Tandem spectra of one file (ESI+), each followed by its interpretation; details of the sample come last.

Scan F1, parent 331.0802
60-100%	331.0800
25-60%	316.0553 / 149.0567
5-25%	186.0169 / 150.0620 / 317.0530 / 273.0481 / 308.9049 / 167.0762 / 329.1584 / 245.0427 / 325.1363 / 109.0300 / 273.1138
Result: Ion formula probably C17H15O7+. Elutes at 4.2 min.

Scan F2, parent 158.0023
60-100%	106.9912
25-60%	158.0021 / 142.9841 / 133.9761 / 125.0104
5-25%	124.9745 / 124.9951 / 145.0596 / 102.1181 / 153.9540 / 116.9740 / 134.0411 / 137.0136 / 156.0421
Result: Likely inorganic or metal-containing ion. This scan alone may not settle the call. Estimated probability 0.77. Elutes at 4.6 min.

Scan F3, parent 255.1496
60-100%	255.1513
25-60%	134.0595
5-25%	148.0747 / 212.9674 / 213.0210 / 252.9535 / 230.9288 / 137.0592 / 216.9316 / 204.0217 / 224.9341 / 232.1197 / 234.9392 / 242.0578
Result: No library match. Candidate ion formulas, none certain: C16H19N2O+, score 0.11. Elutes at 5.1 min.

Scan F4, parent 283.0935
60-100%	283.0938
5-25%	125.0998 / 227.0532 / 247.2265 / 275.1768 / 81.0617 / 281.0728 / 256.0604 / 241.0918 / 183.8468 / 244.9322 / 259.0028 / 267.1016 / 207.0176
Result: Composition C15H16NaO4+; not identified further. Another ion of the same compound would help confirm this. Elutes at 5.1 min.

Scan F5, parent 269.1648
60-100%	269.1656 [precursor]
25-60%	148.0759 [C9H10NO+]
5-25%	254.1415 [C16H18N2O+•] / 253.1281
0-5%	216.9695 / 237.1387 [C16H17N2+ (loss of CH4O)] / 255.1345 / 121.0862 / 179.1089 / 219.0208 / 193.9486 / 148.0383 / 224.1073 [C15H14NO+ (loss of C2H7N)] / 211.0954
Result: [M+H]+ of C17H20N2O; best candidate, uncertain: Michler`s ketone, CN(C)c1ccc(C(=O)c2ccc(N(C)C)cc2)cc1. Class: Benzene and substituted derivatives. Estimated probability 0.60. Elutes at 6.0 min.
Possible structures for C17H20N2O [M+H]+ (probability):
- 0.60 Michler`s ketone, CN(C)c1ccc(C(=O)c2ccc(N(C)C)cc2)cc1
- 0.07 bis[3-(dimethylamino)phenyl]methanone, CN(C)c1cccc(C(=O)c2cccc(N(C)C)c2)c1
- 0.33 something else

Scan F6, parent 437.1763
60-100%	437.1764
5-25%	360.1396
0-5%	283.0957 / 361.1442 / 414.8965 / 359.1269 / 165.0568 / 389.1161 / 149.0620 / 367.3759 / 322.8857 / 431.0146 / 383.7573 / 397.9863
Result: Ion formula probably C30H21N4+. Elutes at 6.0 min.

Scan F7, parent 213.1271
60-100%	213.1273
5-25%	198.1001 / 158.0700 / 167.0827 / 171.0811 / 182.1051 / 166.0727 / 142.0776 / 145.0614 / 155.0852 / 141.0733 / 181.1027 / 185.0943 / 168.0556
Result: C15H17O+; most likely C15H16O as [M+H]+. No structure assigned. Elutes at 6.0 min.

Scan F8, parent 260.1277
60-100%	243.1006 [C15H15O3+ (loss of NH3)]
25-60%	189.0549 [C11H9O3+ (loss of C4H9N)]
5-25%	205.0485 / 217.0505 / 244.1046 / 229.0496 / 131.0490 [C9H7O+] / 201.0537 [C12H9O3+ (loss of C3H9N)] / 175.0383 [C10H7O3+ (loss of C5H11N)] / 173.0607 / 187.0387 [C11H7O3+ (loss of C4H11N)] / 217.0862 [C13H13O3+ (loss of C2H5N)]
0-5%	244.0750 / 190.0573
Result: C15H18NO3+; most likely C15H14O3 as [M+NH4]+. No structure assigned. Class: Coumarins and derivatives. Estimated probability 0.73. Elutes at 6.1 min.
Possible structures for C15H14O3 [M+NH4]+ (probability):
- 0.45 7-methoxy-8-[(1Z)-3-methylbuta-1,3-dienyl]chromen-2-one, C=C(C)C=Cc1c(OC)ccc2ccc(=O)oc12
- 0.05 7-methoxy-8-(3-methylcyclobut-2-en-1-yl)chromen-2-one, COc1ccc2ccc(=O)oc2c1C1C=C(C)C1
- 0.50 something else

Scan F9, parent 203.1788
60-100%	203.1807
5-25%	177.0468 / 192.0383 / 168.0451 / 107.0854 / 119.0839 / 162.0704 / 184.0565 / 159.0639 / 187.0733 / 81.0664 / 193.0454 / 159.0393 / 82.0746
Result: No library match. No confident formula. By mass alone: 107.0854 C8H11+. Elutes at 6.2 min.

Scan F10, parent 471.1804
60-100%	471.1817 [precursor] / 189.0546 [C11H9O3+]
25-60%	175.0378 [C10H7O3+] / 203.0710 [C12H11O3+]
5-25%	297.1517 / 215.0727 / 255.0992 [C16H15O3+] / 190.0593 / 217.0829 / 269.0982 / 349.0751 / 283.1411 / 189.0295 / 159.0441 [C10H7O2+]
Result: C29H27O6+; most likely C29H26O6 as [M+H]+. No structure assigned. This scan alone may not settle the call. Estimated probability 0.87. Elutes at 6.7 min.

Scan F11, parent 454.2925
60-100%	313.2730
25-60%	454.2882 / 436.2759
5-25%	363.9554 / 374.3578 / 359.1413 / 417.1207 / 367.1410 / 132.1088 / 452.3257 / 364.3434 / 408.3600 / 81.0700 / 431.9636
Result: Ion formula probably C21H45NO7P+. Elutes at 7.2 min.

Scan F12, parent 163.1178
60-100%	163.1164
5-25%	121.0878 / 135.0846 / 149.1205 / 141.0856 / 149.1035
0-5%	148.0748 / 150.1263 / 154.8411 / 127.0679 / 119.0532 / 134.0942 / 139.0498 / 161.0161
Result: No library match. No confident formula. Elutes at 7.2 min.

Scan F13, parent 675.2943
60-100%	349.1411
25-60%	350.1450
5-25%	346.2438 / 345.2407 / 243.1714 [C15H24NaO+] / 125.0558
0-5%	351.1488 / 244.1723 / 347.2480
Result: Ion formula probably C40H44NaO8+. Estimated probability 0.64. Elutes at 8.0 min.

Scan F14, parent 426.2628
60-100%	381.2034 [C24H29O4+ (loss of C2H7N)]
25-60%	382.2089
5-25%	325.1446 [C20H21O4+] / 283.0973 [C17H15O4+] / 353.2103 [C23H29O3+ (loss of C3H7NO)] / 291.8511 / 324.1404 / 391.0273 / 123.0107
0-5%	269.1215 / 297.1480 [C19H21O3+] / 269.0810 [C16H13O4+] / 371.8837 / 239.1040
Result: Ion formula probably C26H36NO4+. This scan alone may not settle the call. Estimated probability 0.72. Elutes at 8.9 min.

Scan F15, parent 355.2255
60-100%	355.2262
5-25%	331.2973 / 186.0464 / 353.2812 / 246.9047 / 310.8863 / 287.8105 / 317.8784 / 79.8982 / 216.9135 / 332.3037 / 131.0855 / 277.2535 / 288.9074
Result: Ion formula probably C23H31O3+. Elutes at 9.2 min.

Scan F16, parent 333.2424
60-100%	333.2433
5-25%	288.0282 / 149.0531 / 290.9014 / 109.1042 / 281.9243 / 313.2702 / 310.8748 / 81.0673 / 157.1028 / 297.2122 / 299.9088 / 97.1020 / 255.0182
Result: Ion formula probably C21H33O3+. Much of the strong signal is not assigned to this ion. Elutes at 9.2 min.

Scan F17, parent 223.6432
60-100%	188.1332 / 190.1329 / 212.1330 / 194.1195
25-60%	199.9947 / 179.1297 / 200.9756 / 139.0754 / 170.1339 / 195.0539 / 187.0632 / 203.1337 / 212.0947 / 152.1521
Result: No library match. No confident formula. Elutes at 9.4 min.

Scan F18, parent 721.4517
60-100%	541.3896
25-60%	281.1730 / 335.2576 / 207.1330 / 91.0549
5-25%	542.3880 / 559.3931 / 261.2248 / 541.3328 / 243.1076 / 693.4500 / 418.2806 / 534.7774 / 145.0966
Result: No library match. No confident formula. Mass differences fit C6H12O6 to 541.3896. By mass alone: 145.0966 C6H13N2O2+, 91.0549 C7H7+. Possible markers: 91.0549 (benzyl or tropylium). Elutes at 9.4 min.

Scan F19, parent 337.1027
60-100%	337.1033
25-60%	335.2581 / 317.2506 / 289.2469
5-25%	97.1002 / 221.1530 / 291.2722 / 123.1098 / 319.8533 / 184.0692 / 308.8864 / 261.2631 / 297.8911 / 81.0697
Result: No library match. No confident formula. By mass alone: 97.1002 C7H13+, 81.0697 C6H9+. Elutes at 9.7 min.

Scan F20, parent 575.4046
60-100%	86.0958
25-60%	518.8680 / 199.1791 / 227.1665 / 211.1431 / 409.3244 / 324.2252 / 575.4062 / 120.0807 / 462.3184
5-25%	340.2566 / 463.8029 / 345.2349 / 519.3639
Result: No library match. No confident formula. By mass alone: 120.0807 C8H10N+, 86.0958 C5H12N+. Possible markers: 120.0807 (phenylalanine immonium), 86.0958 (leucine or isoleucine immonium). Elutes at 9.9 min.

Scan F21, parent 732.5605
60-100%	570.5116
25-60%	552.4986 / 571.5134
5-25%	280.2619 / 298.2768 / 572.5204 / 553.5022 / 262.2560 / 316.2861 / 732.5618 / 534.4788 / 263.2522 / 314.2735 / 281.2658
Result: Ion formula probably C40H78NO10+. This scan alone may not settle the call. Elutes at 11.2 min.

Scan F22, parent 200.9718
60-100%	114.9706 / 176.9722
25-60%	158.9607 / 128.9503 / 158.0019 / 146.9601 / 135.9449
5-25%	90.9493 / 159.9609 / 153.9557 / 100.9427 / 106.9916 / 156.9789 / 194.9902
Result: Likely inorganic or metal-containing ion. Estimated probability 0.80. Elutes at 15.0 min.

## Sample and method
Species: Citrus sinensis
MS platform: maXis 4G
Preparation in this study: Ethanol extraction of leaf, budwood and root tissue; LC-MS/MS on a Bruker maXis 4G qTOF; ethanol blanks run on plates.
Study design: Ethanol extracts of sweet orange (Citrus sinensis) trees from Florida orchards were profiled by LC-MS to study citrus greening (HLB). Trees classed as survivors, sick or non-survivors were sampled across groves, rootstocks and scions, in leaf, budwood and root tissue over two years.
Extract: ethanol
Title: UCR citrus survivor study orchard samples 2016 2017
